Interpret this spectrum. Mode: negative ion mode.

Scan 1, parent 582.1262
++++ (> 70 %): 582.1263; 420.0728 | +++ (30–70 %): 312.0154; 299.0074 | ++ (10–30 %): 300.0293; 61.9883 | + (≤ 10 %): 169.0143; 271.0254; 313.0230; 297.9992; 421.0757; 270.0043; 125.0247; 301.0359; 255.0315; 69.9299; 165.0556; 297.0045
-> Neutral losses: C6H10O5 to 420.0728. By mass alone: 125.0247 C6H5O3-. Energy setting: 27.5.

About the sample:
Study organism: Persicaria chinensis
Acquired on: Q Exactive
Data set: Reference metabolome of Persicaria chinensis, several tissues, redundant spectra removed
